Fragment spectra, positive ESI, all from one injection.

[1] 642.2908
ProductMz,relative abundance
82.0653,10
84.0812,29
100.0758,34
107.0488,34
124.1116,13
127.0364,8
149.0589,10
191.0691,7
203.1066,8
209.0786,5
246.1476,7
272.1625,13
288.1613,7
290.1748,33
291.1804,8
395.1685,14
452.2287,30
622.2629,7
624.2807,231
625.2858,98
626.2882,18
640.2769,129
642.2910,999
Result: Formula candidates: C34H44NO11+ (score 0.73, explains 93%). If right, neutral C34H43NO11, [M+H]+. Under C34H44NO11+: fragments: 624.2807 C34H42NO10+, 452.2287 C23H34NO8+, 395.1685 C20H27O8+, 290.1748 C17H24NO3+, 272.1625 C17H22NO2+, 149.0589 C9H9O2+, 124.1116 C8H14N+, 107.0488 C7H7O+, 100.0758 C5H10NO+, 84.0812 C5H10N+, 82.0653 C5H8N+. Neutral losses: H2O to 624.2807. Eluted at 3.9 min.

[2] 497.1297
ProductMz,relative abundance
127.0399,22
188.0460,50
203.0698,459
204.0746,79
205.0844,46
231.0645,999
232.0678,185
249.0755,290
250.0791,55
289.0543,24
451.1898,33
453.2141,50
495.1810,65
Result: C22H25O13+; most likely C22H24O13 as [M+H]+. No structure assigned. Eluted at 3.9 min.
Peak formulas, by exact mass: 203.0698 = C12H11O3+; 205.0844 = C12H13O3+; 231.0645 = C13H11O4+; 249.0755 = C13H13O5+

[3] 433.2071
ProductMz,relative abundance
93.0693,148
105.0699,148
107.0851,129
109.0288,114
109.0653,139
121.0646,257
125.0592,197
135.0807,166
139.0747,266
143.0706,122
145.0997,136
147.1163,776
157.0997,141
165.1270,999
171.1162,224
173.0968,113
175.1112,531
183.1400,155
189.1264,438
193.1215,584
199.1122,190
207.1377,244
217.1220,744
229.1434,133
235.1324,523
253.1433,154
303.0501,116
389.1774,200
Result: Best ion formula, uncertain: C20H33O10+. Eluted at 4.0 min.
Peak formulas, by exact mass: 93.0693 = C7H9+; 105.0699 = C8H9+; 107.0851 = C8H11+; 109.0288 = C6H5O2+; 109.0653 = C7H9O+; 121.0646 = C8H9O+; 125.0592 = C7H9O2+; 135.0807 = C9H11O+; 139.0747 = C8H11O2+; 143.0706 = C7H11O3+; 145.0997 = C11H13+; 147.1163 = C11H15+; 157.0997 = C12H13+; 165.1270 = C11H17O+; 171.1162 = C13H15+; 173.0968 = C12H13O+; 175.1112 = C12H15O+; 189.1264 = C13H17O+; 193.1215 = C12H17O2+; 199.1122 = C14H15O+; 207.1377 = C13H19O2+; 217.1220 = C14H17O2+; 229.1434 = C12H21O4+; 235.1324 = C14H19O3+; 253.1433 = C14H21O4+; 389.1774 = C18H29O9+

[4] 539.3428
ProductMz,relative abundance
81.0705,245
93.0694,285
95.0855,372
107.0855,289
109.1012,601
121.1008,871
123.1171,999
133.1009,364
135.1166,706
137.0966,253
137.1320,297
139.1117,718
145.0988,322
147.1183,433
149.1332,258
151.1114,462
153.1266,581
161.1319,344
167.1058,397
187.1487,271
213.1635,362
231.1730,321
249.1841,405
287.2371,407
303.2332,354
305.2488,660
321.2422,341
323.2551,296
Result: Low-mass fragments fit 149.1332 C11H17+, 137.1320 C10H17+, 135.1166 C10H15+, 133.1009 C10H13+, 123.1171 C9H15+, 121.1008 C9H13+, 109.1012 C8H13+, 107.0855 C8H11+, 95.0855 C7H11+, 81.0705 C6H9+. Eluted at 4.1 min.

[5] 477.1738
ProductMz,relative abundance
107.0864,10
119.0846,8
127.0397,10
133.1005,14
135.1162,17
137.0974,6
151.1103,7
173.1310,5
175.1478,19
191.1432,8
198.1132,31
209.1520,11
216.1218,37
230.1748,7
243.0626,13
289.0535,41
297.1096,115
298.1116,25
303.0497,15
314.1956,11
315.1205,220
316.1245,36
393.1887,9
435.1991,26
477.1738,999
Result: C22H30NaO10+; most likely C22H30O10 as [M+Na]+. No structure assigned. Eluted at 4.2 min.
Peak formulas, by exact mass: 107.0864 = C8H11+; 127.0397 = C6H7O3+; 133.1005 = C10H13+; 135.1162 = C10H15+; 175.1478 = C13H19+; 297.1096 = C16H18NaO4+; 303.0497 = C13H12NaO7+; 315.1205 = C16H20NaO5+; 477.1738 = precursor

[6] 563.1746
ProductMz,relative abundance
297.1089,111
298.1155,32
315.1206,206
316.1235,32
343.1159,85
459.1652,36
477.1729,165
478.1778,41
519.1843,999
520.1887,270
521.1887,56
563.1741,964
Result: Best ion formula, uncertain: C25H32NaO13+. Eluted at 4.4 min.
Peak formulas, by exact mass: 297.1089 = C16H18NaO4+; 477.1729 = C22H30NaO10+; 519.1843 = C24H32NaO11+; 563.1741 = precursor

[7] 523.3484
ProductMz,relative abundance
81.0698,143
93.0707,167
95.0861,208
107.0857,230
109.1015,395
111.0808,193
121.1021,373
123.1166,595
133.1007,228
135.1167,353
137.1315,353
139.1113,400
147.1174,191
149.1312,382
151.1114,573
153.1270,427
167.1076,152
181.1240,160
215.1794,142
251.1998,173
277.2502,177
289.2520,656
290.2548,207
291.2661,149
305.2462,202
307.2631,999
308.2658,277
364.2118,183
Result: Low-mass fragments fit 147.1174 C11H15+, 135.1167 C10H15+, 123.1166 C9H15+, 121.1021 C9H13+, 109.1015 C8H13+, 107.0857 C8H11+, 95.0861 C7H11+, 93.0707 C7H9+, 81.0698 C6H9+. Eluted at 4.4 min.

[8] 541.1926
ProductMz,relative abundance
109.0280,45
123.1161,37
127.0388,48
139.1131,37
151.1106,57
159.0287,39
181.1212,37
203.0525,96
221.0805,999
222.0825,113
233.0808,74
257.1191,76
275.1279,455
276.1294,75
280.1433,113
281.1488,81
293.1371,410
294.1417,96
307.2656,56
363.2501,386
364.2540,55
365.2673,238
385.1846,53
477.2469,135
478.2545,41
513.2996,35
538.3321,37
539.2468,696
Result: Best ion formula, uncertain: C25H33O13+. Eluted at 4.4 min.
Peak formulas, by exact mass: 109.0280 = C6H5O2+; 127.0388 = C6H7O3+; 151.1106 = C10H15O+; 221.0805 = C12H13O4+; 233.0808 = C13H13O4+; 257.1191 = C16H17O3+; 275.1279 = C16H19O4+; 293.1371 = C16H21O5+; 385.1846 = C19H29O8+

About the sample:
Source given for the study: food metagenome
MS platform: maXis
Method: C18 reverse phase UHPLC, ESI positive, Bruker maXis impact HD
Setting: solid material, frozen
Food category: food_source_plant
Extract: ethanol-water (19:1)
Material: Cilantro_raw
Dataset: GFOP - Food - Beverage - Data set 1
